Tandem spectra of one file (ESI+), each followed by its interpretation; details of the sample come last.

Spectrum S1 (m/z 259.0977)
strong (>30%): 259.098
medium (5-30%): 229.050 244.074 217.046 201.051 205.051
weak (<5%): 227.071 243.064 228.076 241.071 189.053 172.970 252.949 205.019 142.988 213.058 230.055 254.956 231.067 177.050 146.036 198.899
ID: Composition C15H15O4+; not identified further. This scan alone may not settle the call. (p = 0.97). Retention time: 51 s.
Fragment ions: 189.053 C11H9O3+ loss of C4H6O | 205.051 C11H9O4+ loss of C4H6 | 227.071 C14H11O3+ loss of CH4O | 229.050 C13H9O4+ loss of C2H6 | 231.067 C13H11O4+ loss of C2H4 | 243.064 C14H11O4+ loss of CH4 | 259.098 C15H15O4+ (precursor)
Structure candidates for C15H14O4 [M+H]+, most likely first: 4-methoxy-8,8-dimethylpyrano[2,3-f]chromen-2-one, COc1cc(=O)oc2c3c(ccc12)OC(C)(C)C=C3 0.10 | 5-Methoxyseselin, COc1cc2c(c3oc(=O)ccc13)C=CC(C)(C)O2 0.07 | something else 0.83

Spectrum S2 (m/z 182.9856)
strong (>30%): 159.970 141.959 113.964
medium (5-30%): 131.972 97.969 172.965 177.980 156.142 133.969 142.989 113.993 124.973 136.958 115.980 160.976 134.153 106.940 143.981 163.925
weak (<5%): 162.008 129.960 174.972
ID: Likely inorganic or metal-containing ion. (p = 0.80). Retention time: 51 s.

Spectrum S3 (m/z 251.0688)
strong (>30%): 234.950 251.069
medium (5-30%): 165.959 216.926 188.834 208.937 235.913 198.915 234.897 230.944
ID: Tentative composition C14H12NaO3+. Another ion of the same compound would help confirm this. Some main peaks are unassigned, so the spectrum may be mixed. Retention time: 52 s.

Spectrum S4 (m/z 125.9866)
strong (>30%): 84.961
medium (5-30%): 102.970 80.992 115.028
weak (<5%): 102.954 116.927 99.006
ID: Probably not a sample metabolite as such: calcium adduct ion, CaC3H4NO2+. This scan alone may not settle the call. (p = 0.86). Retention time: 53 s.

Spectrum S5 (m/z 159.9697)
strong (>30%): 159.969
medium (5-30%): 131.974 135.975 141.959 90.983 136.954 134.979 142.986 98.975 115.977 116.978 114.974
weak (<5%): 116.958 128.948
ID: Likely inorganic or metal-containing ion. This scan alone may not settle the call. (p = 0.76). Retention time: 55 s.

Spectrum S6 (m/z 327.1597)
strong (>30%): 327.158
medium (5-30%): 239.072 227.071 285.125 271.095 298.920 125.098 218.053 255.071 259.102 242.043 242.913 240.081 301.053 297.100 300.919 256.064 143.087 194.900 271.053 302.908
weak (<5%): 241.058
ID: Tentative composition C20H23O4+. Retention time: 58 s.

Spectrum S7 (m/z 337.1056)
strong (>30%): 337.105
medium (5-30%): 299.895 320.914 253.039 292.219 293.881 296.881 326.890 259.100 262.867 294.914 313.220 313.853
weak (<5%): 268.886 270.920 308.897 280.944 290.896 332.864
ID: Tentative composition C18H18NaO5+. Another ion of the same compound would help confirm this. Retention time: 60 s.

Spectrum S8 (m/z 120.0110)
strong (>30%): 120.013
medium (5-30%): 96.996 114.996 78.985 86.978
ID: Tentative composition C3H6NO2S+. This scan alone may not settle the call. Retention time: 74 s.

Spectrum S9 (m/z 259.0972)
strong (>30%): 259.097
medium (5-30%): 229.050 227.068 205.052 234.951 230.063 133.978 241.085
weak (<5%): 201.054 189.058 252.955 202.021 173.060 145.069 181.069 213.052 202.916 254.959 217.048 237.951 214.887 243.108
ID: [M+H]+ of C15H14O4; a weak lead is Xanthoxyletin, COc1c2c(cc3oc(=O)ccc13)OC(C)(C)C=C2 or something close to it. (p = 0.57). Retention time: 84 s.
Fragment ions: 173.060 C11H9O2+ loss of C4H6O2 | 201.054 C12H9O3+ loss of C3H6O | 217.048 C12H9O4+ loss of C3H6 | 227.068 C14H11O3+ loss of CH4O | 229.050 C13H9O4+ loss of C2H6 | 241.085 C15H13O3+ loss of H2O | 259.097 C15H15O4+ (precursor)
Structure candidates for C15H14O4 [M+H]+, most likely first: 4-methoxy-8,8-dimethylpyrano[2,3-f]chromen-2-one, COc1cc(=O)oc2c3c(ccc12)OC(C)(C)C=C3 0.09 | Xanthoxyletin, COc1c2c(cc3oc(=O)ccc13)OC(C)(C)C=C2 0.07 | 5-Methoxyseselin, COc1cc2c(c3oc(=O)ccc13)C=CC(C)(C)O2 0.05 | something else 0.79

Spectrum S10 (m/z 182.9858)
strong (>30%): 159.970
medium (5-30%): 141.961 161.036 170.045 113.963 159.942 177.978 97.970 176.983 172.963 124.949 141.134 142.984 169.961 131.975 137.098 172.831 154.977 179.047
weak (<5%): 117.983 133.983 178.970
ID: Likely inorganic or metal-containing ion. This scan alone may not settle the call. (p = 0.78). Retention time: 84 s.

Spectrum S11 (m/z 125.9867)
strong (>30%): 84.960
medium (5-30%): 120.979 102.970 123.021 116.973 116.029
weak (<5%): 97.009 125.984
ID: Likely inorganic or metal-containing ion. (p = 0.80). Retention time: 86 s.

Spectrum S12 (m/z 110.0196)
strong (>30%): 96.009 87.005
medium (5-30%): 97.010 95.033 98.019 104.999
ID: Probably not a sample metabolite as such: magnesium adduct ion, MgC2H4N3O+. This scan alone may not settle the call. (p = 0.90). Retention time: 86 s.

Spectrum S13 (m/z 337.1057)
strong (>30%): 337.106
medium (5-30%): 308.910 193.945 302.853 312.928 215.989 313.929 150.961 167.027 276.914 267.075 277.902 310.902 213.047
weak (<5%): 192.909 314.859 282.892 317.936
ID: Tentative composition C18H18NaO5+. Another ion of the same compound would help confirm this. Retention time: 92 s.

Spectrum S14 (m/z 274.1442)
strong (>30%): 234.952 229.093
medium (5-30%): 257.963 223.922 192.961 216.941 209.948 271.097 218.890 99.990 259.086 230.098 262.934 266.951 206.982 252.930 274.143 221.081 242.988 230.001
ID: Tentative composition C16H20NO3+. This scan alone may not settle the call. Some main peaks are unassigned, so the spectrum may be mixed. Retention time: 92 s.

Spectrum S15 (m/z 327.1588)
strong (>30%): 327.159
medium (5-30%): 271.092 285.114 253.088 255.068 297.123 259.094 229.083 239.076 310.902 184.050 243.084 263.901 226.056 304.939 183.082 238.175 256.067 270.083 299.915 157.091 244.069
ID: Tentative composition C20H23O4+. Retention time: 94 s.

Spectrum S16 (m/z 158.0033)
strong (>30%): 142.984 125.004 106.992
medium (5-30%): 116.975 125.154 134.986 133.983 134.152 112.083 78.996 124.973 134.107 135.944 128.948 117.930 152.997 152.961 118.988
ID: Likely inorganic or metal-containing ion. This scan alone may not settle the call. (p = 0.77). Retention time: 114 s.

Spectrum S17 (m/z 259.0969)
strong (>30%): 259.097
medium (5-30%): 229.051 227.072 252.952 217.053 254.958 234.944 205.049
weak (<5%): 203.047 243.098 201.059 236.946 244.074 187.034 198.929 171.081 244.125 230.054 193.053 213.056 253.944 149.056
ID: Composition C15H15O4+; not identified further. Retention time: 115 s.

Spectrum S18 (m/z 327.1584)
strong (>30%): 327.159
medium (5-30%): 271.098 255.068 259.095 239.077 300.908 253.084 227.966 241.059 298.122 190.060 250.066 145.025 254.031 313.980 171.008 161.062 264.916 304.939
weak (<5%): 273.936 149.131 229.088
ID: Tentative composition C20H23O4+. Retention time: 128 s.

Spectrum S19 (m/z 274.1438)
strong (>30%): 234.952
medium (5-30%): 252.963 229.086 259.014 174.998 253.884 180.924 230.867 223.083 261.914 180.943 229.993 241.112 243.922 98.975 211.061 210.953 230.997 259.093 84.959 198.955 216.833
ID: Tentative composition C16H20NO3+. This scan alone may not settle the call. Some main peaks are unassigned, so the spectrum may be mixed. Retention time: 138 s.

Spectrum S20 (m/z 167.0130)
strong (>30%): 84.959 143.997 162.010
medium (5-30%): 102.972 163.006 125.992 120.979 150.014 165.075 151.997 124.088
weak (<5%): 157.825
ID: Likely inorganic or metal-containing ion. (p = 0.80). Retention time: 139 s.

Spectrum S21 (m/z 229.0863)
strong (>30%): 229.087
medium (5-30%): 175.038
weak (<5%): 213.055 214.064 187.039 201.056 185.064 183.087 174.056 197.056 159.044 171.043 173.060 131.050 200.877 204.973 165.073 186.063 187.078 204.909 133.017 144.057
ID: Likely formula C14H12O3 ([M+H]+, ion C14H13O3+). (p = 0.89). Retention time: 151 s.
Fragment ions: 131.050 C9H7O+ loss of C5H6O2 | 159.044 C10H7O2+ loss of C4H6O | 171.043 C11H7O2+ loss of C3H6O | 173.060 C11H9O2+ loss of C3H4O | 175.038 C10H7O3+ loss of C4H6 | 187.039 C11H7O3+ loss of C3H6 | 201.056 C12H9O3+ loss of C2H4 | 213.055 C13H9O3+ loss of CH4 | 229.087 C14H13O3+ (precursor)
Structure candidates for C14H12O3 [M+H]+, most likely first: Seselin, CC1(C)C=Cc2c(ccc3ccc(=O)oc23)O1 0.18 | Xanthyletin, CC1(C)C=Cc2cc3ccc(=O)oc3cc2O1 0.11 | something else 0.71

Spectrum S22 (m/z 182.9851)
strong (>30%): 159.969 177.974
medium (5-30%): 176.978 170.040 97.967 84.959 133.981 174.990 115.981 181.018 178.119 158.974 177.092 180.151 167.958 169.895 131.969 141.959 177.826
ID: Likely inorganic or metal-containing ion. This scan alone may not settle the call. (p = 0.78). Retention time: 156 s.

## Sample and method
Species: Citrus sinensis
Acquired on: maXis 4G
Preparation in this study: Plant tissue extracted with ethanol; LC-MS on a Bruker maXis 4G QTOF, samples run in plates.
Material: Budwood
Strain: Hamlin
Hlb disease rating: 3
Genotype: rootstock: Swingle
Data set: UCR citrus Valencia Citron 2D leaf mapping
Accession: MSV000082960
